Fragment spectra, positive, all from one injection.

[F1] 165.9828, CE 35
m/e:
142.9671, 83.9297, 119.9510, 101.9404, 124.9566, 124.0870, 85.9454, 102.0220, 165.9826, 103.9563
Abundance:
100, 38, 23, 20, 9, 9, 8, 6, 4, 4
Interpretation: Likely inorganic or metal-containing ion. Eluted at 740 s.

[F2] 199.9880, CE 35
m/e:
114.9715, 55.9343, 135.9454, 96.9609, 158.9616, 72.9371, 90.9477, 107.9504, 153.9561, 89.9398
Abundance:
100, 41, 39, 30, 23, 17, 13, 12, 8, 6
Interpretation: Likely inorganic or metal-containing ion. Eluted at 740 s.

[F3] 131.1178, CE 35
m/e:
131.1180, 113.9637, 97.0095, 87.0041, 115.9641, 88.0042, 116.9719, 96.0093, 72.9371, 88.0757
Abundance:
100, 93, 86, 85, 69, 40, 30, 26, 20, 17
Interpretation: Tentative composition C6H15N2O+. This scan alone may not settle the call. Much of the strong signal is not assigned to this ion. Eluted at 741 s.

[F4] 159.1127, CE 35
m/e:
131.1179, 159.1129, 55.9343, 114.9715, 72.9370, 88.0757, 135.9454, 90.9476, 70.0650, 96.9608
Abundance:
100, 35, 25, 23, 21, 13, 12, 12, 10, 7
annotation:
C6H15N2O+ loss of CO, precursor, -, -, -, C4H10NO+ loss of C3H5NO, -, -, C4H8N+ loss of C3H7NO2, -
Interpretation: [M+H]+ of C7H14N2O2; a weak lead is 4-(2-hydroxyethyl)piperazine-1-carbaldehyde, O=CN1CCN(CCO)CC1 or something close to it. The spectrum may be mixed. Eluted at 741 s.
Candidates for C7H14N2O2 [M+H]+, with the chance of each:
- 4-(2-hydroxyethyl)piperazine-1-carbaldehyde, O=CN1CCN(CCO)CC1: 39%
- 2-(2-hydroxyethyl)piperazine-1-carbaldehyde, O=CN1CCNCC1CCO: 3%
- other: 58%

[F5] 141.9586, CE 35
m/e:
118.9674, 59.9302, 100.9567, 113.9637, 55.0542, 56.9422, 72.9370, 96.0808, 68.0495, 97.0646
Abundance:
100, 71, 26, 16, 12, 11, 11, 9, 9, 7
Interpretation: Likely inorganic or metal-containing ion. Eluted at 741 s.

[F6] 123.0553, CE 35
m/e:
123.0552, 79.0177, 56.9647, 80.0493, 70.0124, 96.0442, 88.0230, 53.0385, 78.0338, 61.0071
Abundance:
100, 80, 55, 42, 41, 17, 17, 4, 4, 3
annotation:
precursor, C5H3O+ loss of CH4N2, -, C5H6N+ loss of HNCO, -, C5H6NO+ loss of HCN, -, C4H5+ loss of C2H2N2O, C5H4N+ loss of CH3NO, -
Interpretation: [M+H]+ of C6H6N2O, probably Nicotinamide, NC(=O)c1cccnc1. Eluted at 741 s.
Candidates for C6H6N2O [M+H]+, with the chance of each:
- Nicotinamide, NC(=O)c1cccnc1: 74%
- other: 26%

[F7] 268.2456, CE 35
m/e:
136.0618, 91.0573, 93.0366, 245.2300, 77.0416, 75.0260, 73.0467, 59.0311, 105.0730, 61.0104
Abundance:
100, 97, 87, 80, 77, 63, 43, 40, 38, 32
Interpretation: Not annotated. Eluted at 741 s.

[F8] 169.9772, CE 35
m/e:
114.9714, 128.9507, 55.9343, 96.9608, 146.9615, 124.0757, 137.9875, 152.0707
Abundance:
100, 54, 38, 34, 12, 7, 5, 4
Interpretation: Likely inorganic or metal-containing ion. Eluted at 741 s.

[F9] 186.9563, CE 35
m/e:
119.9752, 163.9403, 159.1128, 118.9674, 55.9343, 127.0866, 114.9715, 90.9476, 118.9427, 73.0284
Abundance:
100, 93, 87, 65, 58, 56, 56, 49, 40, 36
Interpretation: Likely inorganic or metal-containing ion. Eluted at 741 s.

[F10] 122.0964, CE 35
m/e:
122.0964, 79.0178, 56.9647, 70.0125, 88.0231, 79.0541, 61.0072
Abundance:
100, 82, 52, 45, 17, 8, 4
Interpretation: The ion is C8H12N+. Much of the strong signal is not assigned to this ion. Eluted at 741 s.

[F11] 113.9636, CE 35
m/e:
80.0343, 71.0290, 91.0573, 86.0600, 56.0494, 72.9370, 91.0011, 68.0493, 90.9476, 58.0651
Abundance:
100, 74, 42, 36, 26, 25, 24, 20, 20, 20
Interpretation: Not annotated. Eluted at 742 s.

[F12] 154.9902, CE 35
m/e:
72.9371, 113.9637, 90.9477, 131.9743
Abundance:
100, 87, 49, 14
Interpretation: Likely inorganic or metal-containing ion. Eluted at 742 s.

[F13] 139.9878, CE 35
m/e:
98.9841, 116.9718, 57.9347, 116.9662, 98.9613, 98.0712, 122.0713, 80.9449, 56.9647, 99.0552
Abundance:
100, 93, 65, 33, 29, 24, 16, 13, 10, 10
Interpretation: Likely inorganic or metal-containing ion. Eluted at 742 s.

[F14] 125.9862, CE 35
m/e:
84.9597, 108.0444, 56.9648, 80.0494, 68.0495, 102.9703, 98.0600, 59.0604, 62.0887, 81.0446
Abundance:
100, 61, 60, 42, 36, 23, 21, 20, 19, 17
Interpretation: Unassigned. Eluted at 742 s.

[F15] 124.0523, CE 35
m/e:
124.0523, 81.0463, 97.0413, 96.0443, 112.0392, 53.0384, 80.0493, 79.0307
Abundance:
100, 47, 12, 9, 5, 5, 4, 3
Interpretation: Neutral losses: HCN to 97.0413, HNCO to 81.0463. Small ions: 96.0443 C5H6NO+, 80.0493 C5H6N+, 53.0384 C4H5+. Candidate ion formulas, none certain: C3H11NO2P+ 0.19. Eluted at 742 s.

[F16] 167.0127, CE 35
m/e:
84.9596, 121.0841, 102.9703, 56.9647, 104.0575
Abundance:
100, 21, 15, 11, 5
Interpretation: Probably not a sample metabolite as such: calcium adduct ion, CaC5H7N2O2+. Eluted at 743 s.

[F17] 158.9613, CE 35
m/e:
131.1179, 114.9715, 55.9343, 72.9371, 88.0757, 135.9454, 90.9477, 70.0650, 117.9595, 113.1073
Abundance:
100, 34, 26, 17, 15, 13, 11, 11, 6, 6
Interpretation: Probably not a sample metabolite as such: iron adduct ion, FeC3H5NO3+. Eluted at 743 s.

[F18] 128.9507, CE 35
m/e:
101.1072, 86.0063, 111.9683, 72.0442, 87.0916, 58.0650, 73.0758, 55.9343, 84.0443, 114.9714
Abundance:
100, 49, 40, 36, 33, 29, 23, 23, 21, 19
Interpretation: Unassigned. Eluted at 743 s.

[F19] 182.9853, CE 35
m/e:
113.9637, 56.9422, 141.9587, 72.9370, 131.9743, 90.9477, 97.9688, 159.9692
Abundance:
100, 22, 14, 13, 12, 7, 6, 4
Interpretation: Likely inorganic or metal-containing ion. Eluted at 743 s.

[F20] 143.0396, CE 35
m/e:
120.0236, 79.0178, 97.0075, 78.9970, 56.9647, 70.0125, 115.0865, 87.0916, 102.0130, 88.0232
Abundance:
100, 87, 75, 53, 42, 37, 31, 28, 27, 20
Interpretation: Unknown. The spectrum may be mixed. Eluted at 743 s.

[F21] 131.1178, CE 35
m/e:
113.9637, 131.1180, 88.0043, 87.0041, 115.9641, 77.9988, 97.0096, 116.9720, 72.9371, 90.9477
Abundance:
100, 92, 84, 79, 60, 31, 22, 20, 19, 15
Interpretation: Tentative composition C6H15N2O+. May be an in-source fragment. Much of the strong signal is not assigned to this ion. Eluted at 744 s.

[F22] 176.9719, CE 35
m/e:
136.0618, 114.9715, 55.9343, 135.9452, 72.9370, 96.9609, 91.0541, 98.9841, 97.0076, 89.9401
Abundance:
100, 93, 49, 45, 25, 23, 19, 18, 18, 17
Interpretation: Likely inorganic or metal-containing ion. Eluted at 744 s.

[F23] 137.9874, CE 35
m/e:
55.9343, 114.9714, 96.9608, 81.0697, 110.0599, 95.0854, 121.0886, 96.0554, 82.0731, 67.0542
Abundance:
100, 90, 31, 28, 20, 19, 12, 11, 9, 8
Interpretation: Not annotated. Eluted at 744 s.

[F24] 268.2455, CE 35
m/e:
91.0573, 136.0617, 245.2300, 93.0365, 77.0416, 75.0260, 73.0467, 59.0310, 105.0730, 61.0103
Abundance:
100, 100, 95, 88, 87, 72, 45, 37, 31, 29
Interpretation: Not annotated. Eluted at 744 s.

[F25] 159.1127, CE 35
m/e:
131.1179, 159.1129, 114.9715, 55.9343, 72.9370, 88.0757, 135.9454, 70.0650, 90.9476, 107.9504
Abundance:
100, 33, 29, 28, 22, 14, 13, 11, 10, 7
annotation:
C6H15N2O+ loss of CO, precursor, -, -, -, C4H10NO+ loss of C3H5NO, -, C4H8N+ loss of C3H7NO2, -, -
Interpretation: [M+H]+ of C7H14N2O2; a weak lead is 4-(2-hydroxyethyl)piperazine-1-carbaldehyde, O=CN1CCN(CCO)CC1 or something close to it. The spectrum may be mixed. Eluted at 744 s.
Candidates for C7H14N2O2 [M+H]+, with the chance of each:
- 4-(2-hydroxyethyl)piperazine-1-carbaldehyde, O=CN1CCN(CCO)CC1: 39%
- 2-(2-hydroxyethyl)piperazine-1-carbaldehyde, O=CN1CCNCC1CCO: 3%
- other: 58%

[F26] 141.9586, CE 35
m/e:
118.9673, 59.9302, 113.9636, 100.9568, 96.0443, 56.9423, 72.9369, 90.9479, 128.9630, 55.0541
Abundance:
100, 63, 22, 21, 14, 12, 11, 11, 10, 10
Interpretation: Likely inorganic or metal-containing ion. Eluted at 744 s.

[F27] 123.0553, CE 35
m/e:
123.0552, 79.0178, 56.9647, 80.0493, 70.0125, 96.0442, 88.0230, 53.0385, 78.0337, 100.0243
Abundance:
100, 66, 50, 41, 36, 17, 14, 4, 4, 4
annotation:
precursor, C5H3O+ loss of CH4N2, -, C5H6N+ loss of HNCO, -, C5H6NO+ loss of HCN, -, C4H5+ loss of C2H2N2O, C5H4N+ loss of CH3NO, -
Interpretation: [M+H]+ of C6H6N2O, probably Nicotinamide, NC(=O)c1cccnc1. Eluted at 744 s.
Candidates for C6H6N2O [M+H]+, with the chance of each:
- Nicotinamide, NC(=O)c1cccnc1: 74%
- other: 26%

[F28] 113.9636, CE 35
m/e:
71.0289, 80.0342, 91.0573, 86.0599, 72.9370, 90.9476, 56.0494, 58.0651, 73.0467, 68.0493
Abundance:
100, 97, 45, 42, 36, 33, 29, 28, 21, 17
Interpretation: Probably not a sample metabolite as such: iron adduct ion, FeC2H4NO+. This scan alone may not settle the call. Eluted at 745 s.

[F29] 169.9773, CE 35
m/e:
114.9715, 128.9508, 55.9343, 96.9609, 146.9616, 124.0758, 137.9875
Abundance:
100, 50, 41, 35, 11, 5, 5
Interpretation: Likely inorganic or metal-containing ion. Eluted at 745 s.

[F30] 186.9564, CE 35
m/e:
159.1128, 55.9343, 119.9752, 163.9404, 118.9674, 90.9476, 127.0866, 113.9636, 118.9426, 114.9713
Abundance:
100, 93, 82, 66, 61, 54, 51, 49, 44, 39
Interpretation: Likely inorganic or metal-containing ion. Eluted at 745 s.

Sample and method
Organism or sample type: Homo sapiens
Acquired on: Thermo Orbitrap Fusion Lumos Tribrid
Material: pre-infusion CD19 CAR-T cells
Clinical group: leukemia
Method: reversed-phase positive mode
Sample: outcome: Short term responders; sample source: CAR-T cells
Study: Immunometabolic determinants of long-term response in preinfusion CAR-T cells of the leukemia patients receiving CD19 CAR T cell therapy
